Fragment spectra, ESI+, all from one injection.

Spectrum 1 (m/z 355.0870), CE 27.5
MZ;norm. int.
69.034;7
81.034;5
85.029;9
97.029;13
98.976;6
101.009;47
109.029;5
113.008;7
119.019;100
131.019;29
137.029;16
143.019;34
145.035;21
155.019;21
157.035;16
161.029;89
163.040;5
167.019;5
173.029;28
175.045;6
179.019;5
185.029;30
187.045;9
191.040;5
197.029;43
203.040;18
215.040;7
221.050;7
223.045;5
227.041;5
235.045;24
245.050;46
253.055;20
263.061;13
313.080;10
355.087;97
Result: Low-mass fragments fit 109.029 C6H5O2+, 97.029 C5H5O2+, 85.029 C4H5O2+, 69.034 C4H5O+. No formula scored well. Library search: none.

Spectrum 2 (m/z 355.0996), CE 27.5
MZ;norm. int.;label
105.058;1;
146.060;1;
147.063;1;
163.039;1;C9H7O3+ (C5H13NaO6 lost)
164.070;1;
177.016;1;C7H6NaO4+ (C7H14O5 lost)
182.082;1;
185.042;3;C6H10NaO5+ (C8H10O4 lost)
189.074;1;C6H14NaO5+ (C8H6O4 lost)
192.039;16;C8H9NaO4+•
192.065;1;
193.047;9;C8H10NaO4+ (C6H10O5 lost)
225.781;1;
324.080;2;
325.089;2;C13H18NaO8+ (CH2O lost)
355.099;100;C14H20NaO9+ (precursor)
Result: Tentatively Leonuriside A, COc1cc(O)cc(OC)c1OC1OC(CO)C(O)C(O)C1O or a related isomer (C14H20O9, [M+Na]+).
Chance of each structure for C14H20O9 [M+Na]+: Leonuriside A, COc1cc(O)cc(OC)c1OC1OC(CO)C(O)C(O)C1O: 0.32; Koaburaside, COc1cc(OC2OC(CO)C(O)C(O)C2O)cc(OC)c1O: 0.16; none of these: 0.52

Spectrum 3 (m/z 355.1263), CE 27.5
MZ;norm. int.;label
58.066;3;
67.055;2;
69.034;2;
79.055;2;
81.034;1;
81.070;3;
91.054;1;
93.070;3;
95.086;3;
97.065;1;
105.070;2;
107.086;2;
109.101;3;
117.070;1;
119.086;3;
121.101;2;
133.101;1;
135.117;1;
137.059;2;
137.096;1;
145.101;1;
163.039;1;
177.129;1;
201.053;1;
213.055;4;C13H9O3+ (C4H11N2NaO2 lost)
279.110;30;C15H16N2NaO2+ (C2H4O3 lost)
297.120;2;
311.112;2;
323.100;100;C16H16N2NaO4+ (CH4O lost)
324.102;6;
337.142;3;
355.125;45;C17H20N2NaO5+ (precursor)
Result: Ion formula probably C17H20N2NaO5+.

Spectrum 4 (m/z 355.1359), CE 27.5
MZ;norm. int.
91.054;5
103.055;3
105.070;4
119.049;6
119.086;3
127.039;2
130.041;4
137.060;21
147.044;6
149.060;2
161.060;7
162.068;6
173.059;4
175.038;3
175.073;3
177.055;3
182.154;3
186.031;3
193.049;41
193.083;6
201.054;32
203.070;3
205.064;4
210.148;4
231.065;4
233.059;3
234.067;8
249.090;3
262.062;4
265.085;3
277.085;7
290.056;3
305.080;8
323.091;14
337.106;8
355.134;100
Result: Mass differences fit C6H10O5 to 193.083. Low-mass fragments fit 119.086 C9H11+, 105.070 C8H9+, 103.055 C8H7+, 91.054 C7H7+. No formula scored well. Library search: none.

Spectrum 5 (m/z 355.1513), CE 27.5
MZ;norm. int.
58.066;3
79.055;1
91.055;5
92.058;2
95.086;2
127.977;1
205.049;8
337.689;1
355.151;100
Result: Low-mass fragments fit 95.086 C7H11+, 91.055 C7H7+, 79.055 C6H7+, 58.066 C3H8N+. No formula scored well. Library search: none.

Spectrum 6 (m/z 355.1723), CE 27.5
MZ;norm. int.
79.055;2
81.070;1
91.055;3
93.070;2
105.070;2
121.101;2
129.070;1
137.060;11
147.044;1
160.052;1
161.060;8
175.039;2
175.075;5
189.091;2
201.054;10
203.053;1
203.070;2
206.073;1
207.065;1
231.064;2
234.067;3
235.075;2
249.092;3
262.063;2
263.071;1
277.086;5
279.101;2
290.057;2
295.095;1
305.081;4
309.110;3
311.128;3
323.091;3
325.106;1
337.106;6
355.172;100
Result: Low-mass fragments fit 129.070 C10H9+, 121.101 C9H13+, 105.070 C8H9+, 93.070 C7H9+, 91.055 C7H7+, 81.070 C6H9+, 79.055 C6H7+. No formula scored well. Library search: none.

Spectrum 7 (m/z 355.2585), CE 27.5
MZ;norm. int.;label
58.066;57;C3H8N+
67.055;15;C5H7+
69.071;21;C5H9+
79.055;12;C6H7+
81.070;15;C6H9+
86.097;100;C5H12N+
91.054;15;C7H7+
93.071;25;C7H9+
95.086;14;C7H11+
105.070;32;C8H9+
119.086;18;C9H11+
126.964;14;
132.102;29;C6H14NO2+
133.101;28;C10H13+
151.112;40;C10H15O+
209.971;14;
278.212;31;C17H28NO2+ (C2H7NO2 lost)
280.330;15;
294.126;16;
306.206;17;C18H28NO3+ (CH7NO lost)
324.217;53;C18H30NO4+ (CH5N lost)
Result: Ion formula probably C19H35N2O4+.

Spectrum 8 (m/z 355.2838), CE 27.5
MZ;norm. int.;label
55.055;27;C4H7+
57.034;10;C3H5O+
57.071;10;C4H9+
58.066;11;
67.055;83;C5H7+
69.071;46;C5H9+
79.055;26;C6H7+
81.070;100;C6H9+
83.086;29;C6H11+
88.076;7;
91.054;22;C7H7+
93.070;33;C7H9+
95.086;82;C7H11+
97.065;11;C6H9O+
97.101;28;C7H13+
105.070;19;C8H9+
107.086;21;C8H11+
109.102;44;C8H13+
111.081;6;C7H11O+
111.117;7;C8H15+
119.086;11;C9H11+
121.101;27;C9H13+
123.117;21;C9H15+
133.101;22;C10H13+
135.117;12;C10H15+
137.132;10;C10H17+
147.117;15;C11H15+
149.133;12;C11H17+
151.148;5;C11H19+
161.132;18;C12H17+ (C9H22O4 lost)
163.148;17;C12H19+ (C9H20O4 lost)
165.164;10;C12H21+ (C9H18O4 lost)
175.148;11;C13H19+ (C8H20O4 lost)
245.226;41;C18H29+ (C3H10O4 lost)
263.237;45;C18H31O+ (C3H8O3 lost)
337.274;32;C21H37O3+ (H2O lost)
Result: The ion is C21H39O4+.

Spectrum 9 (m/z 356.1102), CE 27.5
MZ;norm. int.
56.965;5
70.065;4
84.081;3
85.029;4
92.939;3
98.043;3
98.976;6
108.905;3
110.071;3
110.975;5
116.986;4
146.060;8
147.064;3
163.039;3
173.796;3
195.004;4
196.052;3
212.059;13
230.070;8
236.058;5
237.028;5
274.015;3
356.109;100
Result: Low-mass fragments fit 110.071 C5H8N3+, 85.029 C4H5O2+, 84.081 C5H10N+, 70.065 C4H8N+. No formula scored well. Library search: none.

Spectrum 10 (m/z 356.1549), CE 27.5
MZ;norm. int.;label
55.019;6;C3H3O+
56.966;3;
59.050;1;
69.034;10;C4H5O+
81.034;3;
85.029;4;
87.045;6;C4H7O2+
97.029;11;C5H5O2+
98.976;3;
109.029;3;
115.039;100;C5H7O3+
116.986;2;
127.039;4;
132.081;2;
133.049;12;C5H9O4+
145.050;2;
148.076;3;
156.033;2;
163.038;4;
164.043;5;
172.944;2;
174.044;3;
176.070;3;
186.044;5;
190.954;2;
194.081;2;
204.055;3;
228.055;2;
232.964;4;
246.066;1;
250.975;2;
259.081;6;C11H15O7+ (C2H11NO3 lost)
273.014;1;
277.091;6;C11H17O8+ (C2H9NO2 lost)
303.071;2;
314.075;3;
Result: Ion formula probably C13H26NO10+.

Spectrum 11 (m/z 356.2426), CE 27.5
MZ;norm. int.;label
55.055;7;C4H7+
56.050;3;
57.071;1;
58.066;7;C3H8N+
67.055;11;C5H7+
69.071;11;C5H9+
69.098;5;
79.055;5;C6H7+
81.071;7;C6H9+
83.086;6;C6H11+
84.045;100;C4H6NO+
85.029;1;
85.048;1;
91.055;1;
93.070;6;C7H9+
95.086;7;C7H11+
97.065;1;
97.101;3;
102.055;38;C4H8NO2+
105.070;1;
107.086;2;
109.101;5;C8H13+
121.101;6;C9H13+
123.117;1;
130.050;76;C5H8NO3+
131.053;2;
135.117;5;C10H15+
148.060;79;C5H10NO4+
149.064;1;
157.101;1;
191.179;3;
209.190;4;C14H25O+ (C5H9NO4 lost)
356.242;2;C19H34NO5+ (precursor)
Result: Tentatively the lipid FA 14:1 amide of glutamic acid (C19H33NO5, [M+H]+).

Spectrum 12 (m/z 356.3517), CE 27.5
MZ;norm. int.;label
55.055;9;C4H7+
57.071;1;C4H9+
58.066;2;C3H8N+
62.061;1;C2H8NO+
69.071;7;C5H9+
70.066;12;C4H8N+
74.061;1;
83.086;4;C6H11+
88.076;17;C4H10NO+
97.101;1;C7H13+
102.092;5;C5H12NO+
106.086;9;C4H12NO2+
312.325;1;C20H42NO+ (C2H4O lost)
338.341;6;C22H44NO+ (H2O lost)
339.346;1;
356.351;100;C22H46NO2+ (precursor)
Result: [M+H]+ of C22H45NO2; probably n-oleyldiethanolamine, CCCCCCCCC=CCCCCCCCCN(CCO)CCO or a near isomer.
Chance of each structure for C22H45NO2 [M+H]+: n-oleyldiethanolamine, CCCCCCCCC=CCCCCCCCCN(CCO)CCO: 0.72; none of these: 0.28

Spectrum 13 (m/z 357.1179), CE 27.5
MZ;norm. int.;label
53.039;1;
58.066;1;
69.034;4;
70.066;4;
71.050;22;C4H7O+
72.082;1;
81.034;6;C5H5O+
84.045;2;
84.081;2;
85.029;2;
86.097;2;
97.029;6;C5H5O2+
99.044;100;C5H7O2+
100.048;2;
106.066;1;
109.029;2;
115.039;2;
116.071;2;
123.044;1;
127.039;7;C6H7O3+
129.102;1;
132.045;3;
134.060;1;
136.076;1;
137.060;4;
146.060;1;
152.070;2;
162.055;2;
164.071;1;
176.071;2;
178.087;2;
191.057;1;
197.128;1;
206.081;5;
289.054;2;
339.090;2;
Result: Likely formula C16H20O9 ([M+H]+, ion C16H21O9+).

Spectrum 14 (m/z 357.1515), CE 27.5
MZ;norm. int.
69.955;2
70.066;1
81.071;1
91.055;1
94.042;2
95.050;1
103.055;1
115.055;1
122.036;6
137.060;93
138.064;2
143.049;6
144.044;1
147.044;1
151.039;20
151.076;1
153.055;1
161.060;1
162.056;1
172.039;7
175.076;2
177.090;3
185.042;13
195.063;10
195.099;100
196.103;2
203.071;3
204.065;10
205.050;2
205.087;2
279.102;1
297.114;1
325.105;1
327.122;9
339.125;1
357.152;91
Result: Mass differences fit C6H10O5 to 195.099. No formula scored well. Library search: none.

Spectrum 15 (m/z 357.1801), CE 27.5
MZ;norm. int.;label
55.055;51;C4H7+
57.039;4;
57.071;25;C4H9+
58.066;12;C3H8N+
58.074;8;
62.061;3;
67.055;12;C5H7+
69.071;44;C5H9+
70.066;71;C4H8N+
71.069;5;
71.086;14;C5H11+
72.081;5;C4H10N+
72.090;5;
81.070;12;C6H9+
82.074;7;
83.086;27;C6H11+
86.060;10;C4H8NO+
88.076;100;C4H10NO+
93.071;4;C7H9+
95.086;14;C7H11+
96.089;4;
97.102;11;C7H13+
100.076;7;C5H10NO+
102.092;24;C5H12NO+
106.087;43;C4H12NO2+
107.085;4;
205.050;6;C11H9O4+ (C9H16N2 lost)
326.304;4;
338.341;35;
339.346;21;
340.357;8;
357.182;75;C20H25N2O4+ (precursor)
Result: Ion formula probably C20H25N2O4+.

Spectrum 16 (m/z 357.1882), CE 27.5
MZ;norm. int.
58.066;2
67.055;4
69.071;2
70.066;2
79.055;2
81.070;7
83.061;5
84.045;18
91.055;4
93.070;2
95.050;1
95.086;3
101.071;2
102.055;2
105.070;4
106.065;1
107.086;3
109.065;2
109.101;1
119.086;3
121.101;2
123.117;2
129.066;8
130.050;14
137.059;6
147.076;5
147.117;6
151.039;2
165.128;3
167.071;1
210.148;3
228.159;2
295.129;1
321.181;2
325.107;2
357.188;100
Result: Low-mass fragments fit 165.128 C11H17O+, 147.117 C11H15+, 147.076 C5H11N2O3+, 130.050 C5H8NO3+, 129.066 C5H9N2O2+, 123.117 C9H15+, 121.101 C9H13+, 119.086 C9H11+, 109.101 C8H13+, 109.065 C7H9O+, 107.086 C8H11+, 106.065 C7H8N+, 105.070 C8H9+, 102.055 C4H8NO2+, 101.071 C4H9N2O+, 95.086 C7H11+, 95.050 C6H7O+, 93.070 C7H9+, 91.055 C7H7+, 84.045 C4H6NO+, 83.061 C4H7N2+, 81.070 C6H9+, 79.055 C6H7+, 70.066 C4H8N+, 69.071 C5H9+, 67.055 C5H7+, 58.066 C3H8N+. No formula scored well. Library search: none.

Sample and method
Source given for the study: Clematis chinensis
MS platform: Q Exactive
Title: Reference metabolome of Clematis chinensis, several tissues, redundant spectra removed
